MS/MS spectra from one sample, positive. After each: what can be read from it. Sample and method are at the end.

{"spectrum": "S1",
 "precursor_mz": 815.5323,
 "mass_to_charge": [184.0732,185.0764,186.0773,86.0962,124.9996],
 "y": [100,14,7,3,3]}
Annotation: Best ion formula, uncertain: C46H76N2O8P+. This ion alone may not settle the call. Elutes at 359 s. CE 30.
Peaks:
184.0732: C5H15NO4P+

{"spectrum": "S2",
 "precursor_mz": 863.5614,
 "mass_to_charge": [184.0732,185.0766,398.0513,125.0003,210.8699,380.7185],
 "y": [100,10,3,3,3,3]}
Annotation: Best ion formula, uncertain: C48H81NO10P+. The selected precursor is its M+1 isotope peak. Elutes at 361 s. CE 30.

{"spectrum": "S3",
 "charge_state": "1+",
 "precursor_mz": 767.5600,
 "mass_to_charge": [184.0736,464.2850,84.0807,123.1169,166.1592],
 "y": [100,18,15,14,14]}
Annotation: Small ions: 123.1169 C9H15+, 84.0807 C5H10N+. Formula: undetermined. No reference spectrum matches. Elutes at 361 s. CE 30.

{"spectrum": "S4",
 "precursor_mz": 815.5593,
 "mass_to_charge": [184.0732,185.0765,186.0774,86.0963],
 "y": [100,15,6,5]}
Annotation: Best ion formula, uncertain: C44H81NO10P+. The selected precursor is its M+1 isotope peak. The spectrum may be mixed. Elutes at 361 s. CE 30.

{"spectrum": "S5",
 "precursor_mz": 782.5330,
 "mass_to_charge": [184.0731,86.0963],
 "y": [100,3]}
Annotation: Best ion formula, uncertain: C43H77NO9P+. Elutes at 362 s. CE 30.
Peaks:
184.0731: C5H15NO4P+

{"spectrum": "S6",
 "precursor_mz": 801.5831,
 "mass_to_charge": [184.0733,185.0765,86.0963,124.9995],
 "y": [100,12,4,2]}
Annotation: Best ion formula, uncertain: C44H83NO9P+. The selected precursor is its M+1 isotope peak. The spectrum may be mixed. Elutes at 362 s. CE 30.

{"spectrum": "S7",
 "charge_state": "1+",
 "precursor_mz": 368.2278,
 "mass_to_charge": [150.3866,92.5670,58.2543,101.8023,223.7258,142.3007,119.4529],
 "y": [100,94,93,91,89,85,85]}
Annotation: Best ion formula, uncertain: C16H34NO8+. This ion alone may not settle the call. Much of the strong signal is not assigned to this ion. Elutes at 363 s. CE 30.

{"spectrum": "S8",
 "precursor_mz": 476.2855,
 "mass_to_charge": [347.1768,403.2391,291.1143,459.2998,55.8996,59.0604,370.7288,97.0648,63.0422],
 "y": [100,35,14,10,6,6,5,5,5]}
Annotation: Small ions: 97.0648 C6H9O+, 59.0604 C2H7N2+. Formula: undetermined. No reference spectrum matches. The spectrum may be mixed. Elutes at 364 s. CE 30.

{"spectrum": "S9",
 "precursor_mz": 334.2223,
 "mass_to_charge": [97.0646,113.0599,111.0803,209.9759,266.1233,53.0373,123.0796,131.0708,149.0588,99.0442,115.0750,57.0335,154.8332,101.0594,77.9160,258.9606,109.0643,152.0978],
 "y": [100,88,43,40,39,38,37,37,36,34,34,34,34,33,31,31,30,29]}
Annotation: Best ion formula, uncertain: C16H32NO6+. The spectrum may be mixed. Elutes at 365 s. CE 30.
Peaks:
149.0588: C9H9O2+
131.0708: C6H11O3+
123.0796: C8H11O+
115.0750: C6H11O2+
113.0599: C6H9O2+
111.0803: C7H11O+
109.0643: C7H9O+
101.0594: C5H9O2+
99.0442: C5H7O2+
97.0646: C6H9O+
57.0335: C3H5O+
Chance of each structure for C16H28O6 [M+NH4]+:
0.17 CCCCOC1C(C2COC(C)(C)O2)OC2OC(C)(C)OC21
0.83 other

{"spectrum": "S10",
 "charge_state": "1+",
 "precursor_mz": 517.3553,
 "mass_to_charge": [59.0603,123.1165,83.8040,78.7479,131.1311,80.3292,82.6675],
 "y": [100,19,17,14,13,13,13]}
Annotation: Best ion formula, uncertain: C30H50N2O3P+. This ion alone may not settle the call. Elutes at 365 s. CE 30.
Peaks:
123.1165: C9H15+
59.0603: C2H7N2+

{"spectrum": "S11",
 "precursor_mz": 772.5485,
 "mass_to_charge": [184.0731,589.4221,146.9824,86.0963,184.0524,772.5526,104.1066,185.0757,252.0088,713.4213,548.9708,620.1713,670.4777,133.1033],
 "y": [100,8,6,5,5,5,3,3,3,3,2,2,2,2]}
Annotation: Likely the lipid PC 34:3;O (C42H78NO9P, [M+H]+). The spectrum may be mixed. Elutes at 365 s. CE 30.
Peaks:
772.5526: C42H79NO9P+ (precursor)
589.4221: C32H62O7P+
184.0731: C5H15NO4P+
86.0963: C5H12N+

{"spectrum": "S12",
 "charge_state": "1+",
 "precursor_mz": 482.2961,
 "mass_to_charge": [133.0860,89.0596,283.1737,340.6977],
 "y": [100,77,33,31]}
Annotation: Composition C22H44NO10+; not identified further. A better scan would help confirm this. The spectrum may be mixed. Elutes at 367 s. CE 30.
Peaks:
283.1737: C12H27O7+
133.0860: C6H13O3+
89.0596: C4H9O2+

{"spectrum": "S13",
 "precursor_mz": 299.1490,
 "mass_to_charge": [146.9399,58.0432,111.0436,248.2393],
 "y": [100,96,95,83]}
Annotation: Best ion formula, uncertain: C15H23O6+. This ion alone may not settle the call. Much of the strong signal is not assigned to this ion. Elutes at 368 s. CE 30.

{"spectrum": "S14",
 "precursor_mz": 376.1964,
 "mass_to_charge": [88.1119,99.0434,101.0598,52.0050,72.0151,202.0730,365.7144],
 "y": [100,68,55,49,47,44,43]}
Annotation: Best ion formula, uncertain: C17H30NO8+. A better scan would help confirm this. The spectrum may be mixed. Elutes at 370 s. CE 30.
Peaks:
101.0598: C5H9O2+
99.0434: C5H7O2+

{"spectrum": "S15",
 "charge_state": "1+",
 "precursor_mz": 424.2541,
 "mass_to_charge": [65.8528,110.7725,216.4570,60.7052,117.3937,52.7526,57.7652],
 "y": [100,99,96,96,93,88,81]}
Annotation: Best ion formula, uncertain: C19H38NO9+. This ion alone may not settle the call. Much of the strong signal is not assigned to this ion. Elutes at 372 s. CE 30.

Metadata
Mass spectrometer: Thermo Orbitrap ID-X Tribrid
Sample metadata: method: positive mode lipidomics, C18; run type: pooled QC; chromatography: Reversed phase; Thermo Accucore Vanquish C18+ UHPLC (100 x 2.1mm, 1.5um); material: Worms
Study: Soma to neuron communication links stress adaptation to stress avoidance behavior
